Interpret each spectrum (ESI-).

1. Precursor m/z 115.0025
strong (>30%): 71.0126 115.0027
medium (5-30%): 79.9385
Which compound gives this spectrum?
Tentatively Fumaric acid, O=C(O)C=CC(=O)O (C4H4O4, [M-H]-). A better scan would help confirm this. RT 72 s. CE 30.
Ranked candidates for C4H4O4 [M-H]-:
- Fumaric acid, O=C(O)C=CC(=O)O: 62%
- none of these: 38%
Annotated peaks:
- 115.0027 precursor
- 71.0126 C3H3O2- (loss of CO2)

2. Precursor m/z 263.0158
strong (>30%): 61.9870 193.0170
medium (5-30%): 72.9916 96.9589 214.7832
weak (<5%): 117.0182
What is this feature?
Likely inorganic or metal-containing ion. A better scan would help confirm this. RT 73 s. CE 30.

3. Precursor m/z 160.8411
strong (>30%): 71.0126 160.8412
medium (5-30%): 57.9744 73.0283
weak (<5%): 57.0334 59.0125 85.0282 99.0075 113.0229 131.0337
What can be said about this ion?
Likely inorganic or metal-containing ion. A better scan would help confirm this. RT 73 s. CE 30.

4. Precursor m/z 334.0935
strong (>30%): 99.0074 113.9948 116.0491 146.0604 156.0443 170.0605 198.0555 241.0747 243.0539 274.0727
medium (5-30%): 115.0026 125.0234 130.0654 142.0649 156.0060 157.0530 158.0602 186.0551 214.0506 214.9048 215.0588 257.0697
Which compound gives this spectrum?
Tentative composition C16H16NO7-. RT 74 s. CE 30.
Annotated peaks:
- 214.0506 C12H8NO3-
- 198.0555 C12H8NO2-
- 186.0551 C11H8NO2-
- 170.0605 C11H8NO-
- 158.0602 C10H8NO-
- 156.0443 C10H6NO-
- 146.0604 C9H8NO-
- 142.0649 C10H8N-
- 130.0654 C9H8N-
- 125.0234 C6H5O3-
- 116.0491 C8H6N-
- 115.0026 C4H3O4-
- 99.0074 C4H3O3-

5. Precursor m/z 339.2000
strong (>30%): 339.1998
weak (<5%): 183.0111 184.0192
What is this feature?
C19H31O3S-; most likely C19H32O3S as [M-H]-. No structure assigned. RT 75 s. CE 30.
Annotated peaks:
- 339.1998 precursor
- 183.0111 C8H7O3S-

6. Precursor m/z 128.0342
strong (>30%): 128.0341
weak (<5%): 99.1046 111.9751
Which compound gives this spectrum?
Tentative composition C5H6NO3-. A better scan would help confirm this. RT 75 s. CE 30.

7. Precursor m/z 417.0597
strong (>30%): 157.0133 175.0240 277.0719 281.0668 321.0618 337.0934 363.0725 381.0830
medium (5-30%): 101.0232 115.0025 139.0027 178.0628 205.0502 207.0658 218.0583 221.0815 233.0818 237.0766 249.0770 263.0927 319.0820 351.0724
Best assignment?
Composition C17H18ClO10-; not identified further. Another ion of the same compound would help confirm this. RT 77 s. CE 30.

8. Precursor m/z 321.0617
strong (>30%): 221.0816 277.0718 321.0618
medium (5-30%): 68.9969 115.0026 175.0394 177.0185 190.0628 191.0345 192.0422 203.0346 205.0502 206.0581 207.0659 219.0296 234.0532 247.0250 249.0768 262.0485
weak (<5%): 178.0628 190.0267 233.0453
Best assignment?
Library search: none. Ranked ion formulas (unconfirmed): C16H9N4O4- (score 0.08, explains 100%). Small ions: 115.0026 C4H3O4-. RT 77 s. CE 30.

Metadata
Sample origin: Arabidopsis thaliana
Mass spectrometer: Thermo Q Exactive HF hybrid Orbitrap
Material: plant tissue
Method: HILIC amide, negative mode
Project: Arabidopsis Nit1 knockout metabolomics
